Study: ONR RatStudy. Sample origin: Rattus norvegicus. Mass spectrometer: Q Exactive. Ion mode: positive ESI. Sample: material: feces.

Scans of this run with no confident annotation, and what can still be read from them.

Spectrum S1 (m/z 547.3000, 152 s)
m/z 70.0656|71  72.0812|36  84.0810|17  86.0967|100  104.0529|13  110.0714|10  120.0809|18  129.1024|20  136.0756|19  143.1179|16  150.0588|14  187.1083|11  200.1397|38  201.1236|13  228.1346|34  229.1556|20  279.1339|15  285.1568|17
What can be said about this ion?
Low-mass fragments fit 120.0809 C8H10N+, 86.0967 C5H12N+, 84.0810 C5H10N+, 72.0812 C4H10N+, 70.0656 C4H8N+. Possible markers: 120.0809 (phenylalanine immonium), 86.0967 (leucine or isoleucine immonium), 84.0810 (lysine or pipecolate immonium).

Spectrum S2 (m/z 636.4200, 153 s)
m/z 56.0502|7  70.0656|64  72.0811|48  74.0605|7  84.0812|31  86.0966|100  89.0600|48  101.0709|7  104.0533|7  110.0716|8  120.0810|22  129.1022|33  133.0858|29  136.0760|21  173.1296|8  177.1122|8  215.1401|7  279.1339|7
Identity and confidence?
Best ion formula, uncertain: C28H62NO14+. (p = 0.60)

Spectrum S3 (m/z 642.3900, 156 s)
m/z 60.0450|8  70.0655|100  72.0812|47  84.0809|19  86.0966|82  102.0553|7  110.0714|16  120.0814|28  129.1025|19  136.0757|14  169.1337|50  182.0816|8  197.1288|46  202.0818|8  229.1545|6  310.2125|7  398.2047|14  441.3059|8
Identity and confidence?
Low-mass fragments fit 129.1025 C6H13N2O+, 120.0814 C8H10N+, 102.0553 C4H8NO2+, 86.0966 C5H12N+, 84.0809 C5H10N+, 72.0812 C4H10N+, 70.0655 C4H8N+, 60.0450 C2H6NO+. Possible markers: 120.0814 (phenylalanine immonium), 86.0966 (leucine or isoleucine immonium), 84.0809 (lysine or pipecolate immonium).

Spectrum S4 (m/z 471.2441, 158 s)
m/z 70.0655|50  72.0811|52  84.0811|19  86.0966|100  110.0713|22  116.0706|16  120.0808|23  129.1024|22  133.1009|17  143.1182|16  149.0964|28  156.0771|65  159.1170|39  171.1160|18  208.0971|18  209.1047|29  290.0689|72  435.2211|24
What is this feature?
Low-mass fragments fit 159.1170 C12H15+, 149.0964 C10H13O+, 133.1009 C10H13+, 120.0808 C8H10N+, 86.0966 C5H12N+, 84.0811 C5H10N+, 72.0811 C4H10N+, 70.0655 C4H8N+. Possible markers: 120.0808 (phenylalanine immonium), 86.0966 (leucine or isoleucine immonium), 84.0811 (lysine or pipecolate immonium).

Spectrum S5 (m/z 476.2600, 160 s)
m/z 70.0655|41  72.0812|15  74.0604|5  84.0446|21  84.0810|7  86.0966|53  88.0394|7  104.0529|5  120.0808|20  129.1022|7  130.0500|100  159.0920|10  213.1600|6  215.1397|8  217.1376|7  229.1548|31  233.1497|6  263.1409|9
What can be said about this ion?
Low-mass fragments fit 159.0920 C10H11N2+, 130.0500 C5H8NO3+, 120.0808 C8H10N+, 88.0394 C3H6NO2+, 86.0966 C5H12N+, 84.0446 C4H6NO+, 72.0812 C4H10N+, 70.0655 C4H8N+. Possible markers: 120.0808 (phenylalanine immonium), 86.0966 (leucine or isoleucine immonium), 84.0446 (glutamate or glutamine fragment).

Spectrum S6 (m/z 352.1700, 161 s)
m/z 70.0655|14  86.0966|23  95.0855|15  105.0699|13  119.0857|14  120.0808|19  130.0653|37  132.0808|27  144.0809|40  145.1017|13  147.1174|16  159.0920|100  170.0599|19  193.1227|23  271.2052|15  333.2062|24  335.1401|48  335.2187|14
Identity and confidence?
Low-mass fragments fit 159.0920 C10H11N2+, 147.1174 C11H15+, 144.0809 C10H10N+, 132.0808 C9H10N+, 130.0653 C9H8N+, 120.0808 C8H10N+, 95.0855 C7H11+, 86.0966 C5H12N+. Possible markers: 159.0920 (tryptophan immonium), 130.0653 (indole methylene), 120.0808 (phenylalanine immonium).

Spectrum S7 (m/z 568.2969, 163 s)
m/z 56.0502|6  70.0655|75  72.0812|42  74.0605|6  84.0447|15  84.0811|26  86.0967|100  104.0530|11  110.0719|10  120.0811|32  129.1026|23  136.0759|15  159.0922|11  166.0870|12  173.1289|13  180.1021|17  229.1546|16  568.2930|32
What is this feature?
Low-mass fragments fit 159.0922 C10H11N2+, 129.1026 C6H13N2O+, 120.0811 C8H10N+, 86.0967 C5H12N+, 84.0811 C5H10N+, 84.0447 C4H6NO+, 72.0812 C4H10N+, 70.0655 C4H8N+. Possible markers: 120.0811 (phenylalanine immonium), 86.0967 (leucine or isoleucine immonium), 84.0811 (lysine or pipecolate immonium).

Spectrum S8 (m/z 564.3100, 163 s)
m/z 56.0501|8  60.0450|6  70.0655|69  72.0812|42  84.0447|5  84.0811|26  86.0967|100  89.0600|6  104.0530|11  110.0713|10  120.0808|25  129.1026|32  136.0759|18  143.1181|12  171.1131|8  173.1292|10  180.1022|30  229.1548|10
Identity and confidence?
Formula candidates: C29H46N3O6S+ (score 0.08, explains 97%). Low-mass fragments fit 129.1026 C6H13N2O+, 120.0808 C8H10N+, 110.0713 C5H8N3+, 86.0967 C5H12N+, 84.0811 C5H10N+, 72.0812 C4H10N+, 70.0655 C4H8N+, 56.0501 C3H6N+. Possible markers: 120.0808 (phenylalanine immonium), 86.0967 (leucine or isoleucine immonium), 84.0811 (lysine or pipecolate immonium).
